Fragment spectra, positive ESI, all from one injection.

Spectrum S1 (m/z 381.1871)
m/z 60.045 (17) "C2H6NO+"; 69.034 (16) "C4H5O+"; 70.066 (35) "C4H8N+"; 72.045 (9) "C3H6NO+"; 81.034 (16) "C5H5O+"; 84.045 (14) "C4H6NO+"; 85.029 (15) "C4H5O2+"; 86.097 (41) "C5H12N+"; 90.056 (16) "C3H8NO2+"; 97.029 (15) "C5H5O2+"; 99.045 (9) "C5H7O2+"; 107.050 (15) "C7H7O+"; 110.061 (11) "C6H8NO+"; 127.039 (16) "C6H7O3+"; 132.103 (16) "C6H14NO2+"; 137.060 (11) "C8H9O2+"; 138.055 (18) "C7H8NO2+"; 154.087 (6) "C8H12NO2+"; 156.077 (8); 173.129 (10) "C8H17N2O2+"; 185.081 (8) "C9H13O4+"; 201.124 (18) "C9H17N2O3+"; 202.109 (27) "C9H16NO4+"; 203.092 (9) "C9H15O5+"; 209.092 (9) "C10H13N2O3+"; 210.114 (9); 213.124 (9) "C10H17N2O3+"; 219.134 (11) "C9H19N2O4+"; 220.118 (9); 297.145 (100) "C14H21N2O5+ (loss of CH8O4)"; 298.150 (21); 327.156 (14) "C15H23N2O6+ (loss of 3 H2O)"; 328.141 (15) "C15H22NO7+ (loss of 2 H2O + NH3)"; 345.167 (33) "C15H25N2O7+ (loss of 2 H2O)"; 363.179 (33) "C15H27N2O8+ (loss of H2O)"; 364.162 (28) "C15H26NO9+ (loss of NH3)".
Annotation: C15H29N2O9+; most likely C15H28N2O9 as [M+H]+. No structure assigned. Retention 2.7 min.

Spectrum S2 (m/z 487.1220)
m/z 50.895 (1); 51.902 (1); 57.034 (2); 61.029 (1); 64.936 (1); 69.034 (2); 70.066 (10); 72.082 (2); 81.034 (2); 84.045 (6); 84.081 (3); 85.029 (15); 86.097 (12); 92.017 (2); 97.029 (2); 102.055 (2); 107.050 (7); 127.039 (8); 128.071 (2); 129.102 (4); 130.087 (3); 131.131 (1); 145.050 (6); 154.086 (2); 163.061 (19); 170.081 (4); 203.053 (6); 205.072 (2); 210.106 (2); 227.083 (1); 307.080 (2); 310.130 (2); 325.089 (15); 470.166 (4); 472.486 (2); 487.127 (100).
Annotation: Small ions: 163.061 C6H11O5+, 130.087 C6H12NO2+, 107.050 C7H7O+, 102.055 C4H8NO2+, 97.029 C5H5O2+, 86.097 C5H12N+, 85.029 C4H5O2+, 84.081 C5H10N+, 84.045 C4H6NO+, 81.034 C5H5O+, 72.082 C4H10N+, 70.066 C4H8N+, 69.034 C4H5O+, 61.029 C2H5O2+, 57.034 C3H5O+. Retention 2.7 min.

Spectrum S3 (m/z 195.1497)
m/z 80.050 (2); 81.034 (2) "C5H5O+"; 82.066 (2) "C5H8N+"; 84.082 (47) "C5H10N+"; 85.085 (3); 86.061 (1); 89.060 (14); 90.064 (1); 91.055 (2) "C7H7+"; 94.066 (1); 96.045 (4) "C5H6NO+ (loss of C6H13N)"; 107.071 (1); 108.045 (1); 108.081 (1); 109.029 (2); 111.045 (1); 122.061 (2); 122.097 (1); 124.077 (1); 125.072 (2); 133.086 (3); 136.076 (2); 146.061 (3); 148.076 (1); 149.107 (1); 150.092 (4) "C9H12NO+ (loss of C2H7N)"; 151.124 (6) "C9H15N2+ (loss of C2H4O)"; 152.071 (1); 155.034 (7); 160.076 (1); 167.118 (9) "C9H15N2O+ (loss of C2H4)"; 168.102 (4); 168.122 (1); 177.103 (1); 178.087 (7); 195.150 (100) "C11H19N2O+ precursor".
Annotation: Best ion formula, uncertain: C11H19N2O+. Retention 2.6 min.

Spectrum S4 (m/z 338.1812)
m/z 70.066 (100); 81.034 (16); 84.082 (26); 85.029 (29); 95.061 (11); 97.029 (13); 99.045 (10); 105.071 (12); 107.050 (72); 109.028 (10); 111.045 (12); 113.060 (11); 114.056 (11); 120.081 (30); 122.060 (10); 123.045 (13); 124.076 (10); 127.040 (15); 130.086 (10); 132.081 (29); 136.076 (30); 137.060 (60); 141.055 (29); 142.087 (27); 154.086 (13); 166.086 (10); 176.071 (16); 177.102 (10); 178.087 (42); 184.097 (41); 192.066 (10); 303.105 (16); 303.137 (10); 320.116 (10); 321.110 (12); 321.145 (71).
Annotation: Small ions: 142.087 C7H12NO2+, 137.060 C8H9O2+, 136.076 C8H10NO+, 132.081 C9H10N+, 127.040 C6H7O3+, 124.076 C7H10NO+, 123.045 C7H7O2+, 122.060 C7H8NO+, 120.081 C8H10N+, 114.056 C5H8NO2+, 113.060 C6H9O2+, 111.045 C6H7O2+, 107.050 C7H7O+, 105.071 C8H9+, 99.045 C5H7O2+, 97.029 C5H5O2+, 95.061 C5H7N2+, 85.029 C4H5O2+, 84.082 C5H10N+, 81.034 C5H5O+. Retention 2.7 min.

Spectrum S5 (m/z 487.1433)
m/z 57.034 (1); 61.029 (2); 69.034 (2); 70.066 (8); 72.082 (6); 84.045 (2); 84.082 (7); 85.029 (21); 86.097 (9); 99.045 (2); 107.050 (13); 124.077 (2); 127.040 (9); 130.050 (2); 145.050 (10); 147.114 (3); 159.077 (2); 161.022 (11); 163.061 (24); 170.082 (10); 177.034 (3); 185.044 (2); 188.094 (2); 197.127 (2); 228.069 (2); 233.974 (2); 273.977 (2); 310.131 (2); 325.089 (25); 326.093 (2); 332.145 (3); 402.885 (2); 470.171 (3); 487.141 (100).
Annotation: Small ions: 170.082 C8H12NO3+, 159.077 C6H11N2O3+, 147.114 C6H15N2O2+, 145.050 C6H9O4+, 130.050 C5H8NO3+, 127.040 C6H7O3+, 124.077 C7H10NO+, 107.050 C7H7O+, 86.097 C5H12N+, 85.029 C4H5O2+, 84.082 C5H10N+, 72.082 C4H10N+, 69.034 C4H5O+, 57.034 C3H5O+. Retention 2.6 min.

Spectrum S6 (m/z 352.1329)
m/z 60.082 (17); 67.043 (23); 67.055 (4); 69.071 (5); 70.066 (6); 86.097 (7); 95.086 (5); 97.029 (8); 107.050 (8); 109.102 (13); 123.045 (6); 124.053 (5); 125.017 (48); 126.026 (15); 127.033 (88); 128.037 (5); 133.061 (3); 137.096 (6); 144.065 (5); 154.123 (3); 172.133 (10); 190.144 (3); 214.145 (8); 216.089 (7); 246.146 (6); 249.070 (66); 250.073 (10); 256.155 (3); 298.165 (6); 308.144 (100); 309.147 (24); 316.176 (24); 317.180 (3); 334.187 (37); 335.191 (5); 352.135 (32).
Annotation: Losses from the precursor: CO2 to 308.144. Small ions: 123.045 C7H7O2+, 109.102 C8H13+, 107.050 C7H7O+, 97.029 C5H5O2+, 95.086 C7H11+, 86.097 C5H12N+, 70.066 C4H8N+. Tentative formulas, best first: C16H22N3O4S+ (score 0.43, explains 61%). Retention 2.6 min.

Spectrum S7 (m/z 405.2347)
m/z 60.057 (8); 69.071 (9) "C5H9+"; 70.066 (35) "C4H8N+"; 72.082 (9) "C4H10N+"; 81.034 (1); 84.082 (5) "C5H10N+"; 86.097 (3) "C5H12N+"; 100.076 (5) "C5H10NO+"; 112.076 (1) "C6H10NO+"; 112.087 (1); 114.092 (5) "C6H12NO+"; 114.103 (7) "C5H12N3+"; 116.071 (7) "C5H10NO2+"; 128.071 (4) "C6H10NO2+"; 128.119 (7) "C6H14N3+"; 130.098 (8) "C5H12N3O+"; 137.060 (3) "C8H9O2+"; 158.093 (5) "C6H12N3O2+"; 175.120 (3) "C6H15N4O2+"; 193.098 (2) "C10H13N2O2+"; 198.114 (5) "C10H16NO3+"; 198.161 (9) "C10H20N3O+"; 214.109 (1); 216.124 (3) "C10H18NO4+"; 224.104 (3); 232.120 (3) "C10H18NO5+"; 241.203 (1); 242.103 (6) "C11H16NO5+"; 243.183 (8) "C11H23N4O2+"; 260.113 (3) "C11H18NO6+"; 266.114 (1); 325.225 (3) "C16H29N4O3+ (loss of CH4O4)"; 387.187 (2); 387.227 (2); 388.158 (1); 405.236 (100) "C17H33N4O7+ precursor".
Annotation: C17H33N4O7+; most likely C17H32N4O7 as [M+H]+. No structure assigned. Likely class: Carboxylic acids and derivatives. Retention 2.7 min.

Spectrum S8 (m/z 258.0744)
m/z 51.958 (2); 69.034 (5) "C4H5O+"; 70.066 (13) "C4H8N+"; 79.055 (3) "C6H7+"; 81.034 (4) "C5H5O+"; 84.081 (5) "C5H10N+"; 85.029 (4) "C4H5O2+"; 86.061 (6) "C4H8NO+"; 95.061 (15); 97.029 (4) "C5H5O2+"; 98.061 (6) "C5H8NO+"; 100.076 (20) "C5H10NO+"; 105.971 (3); 107.043 (3); 107.050 (23) "C7H7O+"; 112.039 (3) "C5H6NO2+"; 116.071 (4) "C5H10NO2+"; 118.065 (7) "C8H8N+"; 126.055 (4) "C6H8NO2+"; 142.124 (4); 146.061 (18) "C9H8NO+"; 152.071 (16) "C8H10NO2+"; 153.074 (3); 164.071 (16) "C9H10NO2+ (loss of C3H3NaO2)"; 174.076 (5); 194.046 (5) "C9H8NO4+ (loss of C3H5Na)"; 215.094 (21); 240.161 (6); 258.074 (100) "C12H13NNaO4+ precursor".
Annotation: Best ion formula, uncertain: C12H13NNaO4+. Another ion of the same compound would help confirm this. Retention 2.6 min.

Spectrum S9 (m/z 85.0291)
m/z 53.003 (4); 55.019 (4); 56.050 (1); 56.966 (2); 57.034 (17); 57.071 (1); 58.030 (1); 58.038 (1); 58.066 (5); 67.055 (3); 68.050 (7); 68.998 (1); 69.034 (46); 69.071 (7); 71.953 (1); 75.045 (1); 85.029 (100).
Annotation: Best ion formula, uncertain: C4H5O2+. Retention 2.7 min.

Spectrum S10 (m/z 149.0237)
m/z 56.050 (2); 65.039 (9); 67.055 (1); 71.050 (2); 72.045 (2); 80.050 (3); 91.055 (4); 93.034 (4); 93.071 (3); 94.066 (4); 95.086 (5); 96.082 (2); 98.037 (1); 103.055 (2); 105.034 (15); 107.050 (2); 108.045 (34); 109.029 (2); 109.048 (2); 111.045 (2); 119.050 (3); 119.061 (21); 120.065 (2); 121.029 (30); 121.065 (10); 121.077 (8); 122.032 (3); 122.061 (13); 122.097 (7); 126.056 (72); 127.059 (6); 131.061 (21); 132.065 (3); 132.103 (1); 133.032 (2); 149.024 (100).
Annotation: Best ion formula, uncertain: C8H5O3+. Possibly formed in the source. Retention 2.7 min.

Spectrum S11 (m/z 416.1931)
m/z 69.034 (8) "C4H5O+"; 70.066 (26) "C4H8N+"; 71.050 (47) "C4H7O+"; 72.082 (14) "C4H10N+"; 81.034 (3); 84.081 (11) "C5H10N+"; 85.029 (20) "C4H5O2+"; 86.097 (19) "C5H12N+"; 88.076 (7) "C4H10NO+"; 97.029 (12) "C5H5O2+"; 107.050 (6) "C7H7O+"; 109.029 (3); 110.061 (3); 112.087 (3); 120.081 (28) "C8H10N+"; 129.103 (3); 130.050 (3); 133.061 (3); 137.060 (4); 140.082 (3); 147.077 (3); 154.087 (8) "C8H12NO2+"; 166.087 (8) "C9H12NO2+"; 185.165 (3); 190.123 (17) "C12H16NO+"; 197.104 (12); 204.099 (8); 208.134 (63) "C12H18NO2+"; 209.137 (8); 214.129 (3); 232.142 (3); 236.128 (12); 254.139 (100) "C13H20NO4+"; 255.143 (16); 304.164 (3); 416.192 (65) "C19H30NO9+ precursor".
Annotation: Best ion formula, uncertain: C19H30NO9+. Retention 2.6 min.

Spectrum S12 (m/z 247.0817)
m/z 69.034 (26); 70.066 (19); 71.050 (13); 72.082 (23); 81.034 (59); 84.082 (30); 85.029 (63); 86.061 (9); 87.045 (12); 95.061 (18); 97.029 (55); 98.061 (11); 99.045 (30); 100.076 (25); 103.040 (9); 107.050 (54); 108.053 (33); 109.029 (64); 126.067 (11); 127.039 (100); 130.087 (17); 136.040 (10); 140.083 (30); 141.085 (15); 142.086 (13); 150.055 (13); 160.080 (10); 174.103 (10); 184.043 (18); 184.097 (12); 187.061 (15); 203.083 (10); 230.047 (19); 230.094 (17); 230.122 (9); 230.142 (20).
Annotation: Losses from the precursor: C2H4O2 to 187.061, C6H10O5 to 85.029, C6H8O6 to 71.050. Small ions: 150.055 C8H8NO2+, 140.083 C6H10N3O+, 127.039 C6H7O3+, 126.067 C5H8N3O+, 109.029 C6H5O2+, 107.050 C7H7O+, 103.040 C4H7O3+, 100.076 C5H10NO+, 99.045 C5H7O2+, 98.061 C5H8NO+, 97.029 C5H5O2+, 95.061 C5H7N2+, 87.045 C4H7O2+, 86.061 C4H8NO+, 85.029 C4H5O2+, 84.082 C5H10N+, 81.034 C5H5O+, 72.082 C4H10N+, 71.050 C4H7O+. Retention 2.6 min.

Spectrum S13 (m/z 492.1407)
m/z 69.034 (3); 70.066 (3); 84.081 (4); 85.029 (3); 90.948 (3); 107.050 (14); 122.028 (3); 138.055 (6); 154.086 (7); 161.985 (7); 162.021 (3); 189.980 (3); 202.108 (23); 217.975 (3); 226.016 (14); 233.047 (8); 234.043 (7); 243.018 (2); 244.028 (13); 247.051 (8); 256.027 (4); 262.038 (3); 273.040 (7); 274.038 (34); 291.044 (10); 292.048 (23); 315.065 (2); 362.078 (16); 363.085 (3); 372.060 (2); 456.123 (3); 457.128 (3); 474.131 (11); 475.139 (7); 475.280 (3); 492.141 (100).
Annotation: Losses from the precursor: H2O to 474.131. Small ions: 138.055 C7H8NO2+, 107.050 C7H7O+, 85.029 C4H5O2+, 84.081 C5H10N+, 70.066 C4H8N+, 69.034 C4H5O+. Retention 2.6 min.

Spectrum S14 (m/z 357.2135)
m/z 69.034 (8) "C4H5O+"; 70.066 (98) "C4H8N+"; 71.069 (4); 72.082 (13) "C4H10N+"; 84.082 (18) "C5H10N+"; 85.029 (4); 98.985 (8); 107.050 (36) "C7H7O+"; 110.072 (4) "C5H8N3+"; 112.087 (13) "C5H10N3+"; 116.071 (7) "C5H10NO2+"; 129.103 (22) "C6H13N2O+"; 141.102 (9) "C7H13N2O+"; 147.077 (4); 154.087 (5) "C8H12NO2+"; 164.094 (63); 169.098 (9) "C8H13N2O2+"; 169.134 (4) "C9H17N2O+"; 174.077 (7) "C7H12NO4+"; 178.086 (8) "C10H12NO2+"; 178.122 (4); 187.108 (10) "C8H15N2O3+"; 196.097 (4); 205.110 (17) "C12H15NO2+•"; 219.161 (20); 234.098 (9); 237.173 (23) "C12H21N4O+"; 242.187 (4) "C12H24N3O2+"; 249.172 (4) "C13H21N4O+"; 251.115 (10); 322.130 (9); 339.164 (4); 339.204 (50) "C16H27N4O4+ (loss of H2O)"; 340.141 (14); 340.207 (12); 357.214 (100) "C16H29N4O5+ precursor".
Annotation: Best ion formula, uncertain: C16H29N4O5+. The call may need more than this one scan. Retention 2.7 min.

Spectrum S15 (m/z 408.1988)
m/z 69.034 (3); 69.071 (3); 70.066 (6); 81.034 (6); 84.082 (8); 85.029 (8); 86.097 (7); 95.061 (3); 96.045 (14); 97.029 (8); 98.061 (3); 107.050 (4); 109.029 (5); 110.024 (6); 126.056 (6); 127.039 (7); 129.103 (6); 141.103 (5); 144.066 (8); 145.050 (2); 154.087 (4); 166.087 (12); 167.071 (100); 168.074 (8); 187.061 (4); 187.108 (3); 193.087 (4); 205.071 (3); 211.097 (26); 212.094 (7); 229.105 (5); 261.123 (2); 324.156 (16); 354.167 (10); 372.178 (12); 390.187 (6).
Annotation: Small ions: 144.066 C6H10NO3+, 141.103 C7H13N2O+, 129.103 C6H13N2O+, 127.039 C6H7O3+, 126.056 C6H8NO2+, 110.024 C5H4NO2+, 109.029 C6H5O2+, 97.029 C5H5O2+, 96.045 C5H6NO+, 86.097 C5H12N+, 85.029 C4H5O2+, 84.082 C5H10N+, 81.034 C5H5O+. Tentative formulas, best first: C16H30N3O9+ (score 0.27, explains 79%). Retention 2.7 min.

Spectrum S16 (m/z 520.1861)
m/z 70.066 (3); 72.081 (4); 76.022 (2); 86.925 (2); 105.001 (2); 107.050 (100) "C7H7O+"; 108.053 (4); 122.028 (55) "C3H8NO2S+"; 127.054 (2); 154.179 (2); 193.109 (2); 228.070 (50) "C10H14NO3S+"; 229.071 (4); 239.115 (3); 287.316 (3); 461.162 (4); 476.218 (2).
Annotation: Best ion formula, uncertain: C22H34NO11S+. Retention 2.6 min.

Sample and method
Organism: Cyrtopodium glutiniferum
Acquired on: Q Exactive Plus
Preparation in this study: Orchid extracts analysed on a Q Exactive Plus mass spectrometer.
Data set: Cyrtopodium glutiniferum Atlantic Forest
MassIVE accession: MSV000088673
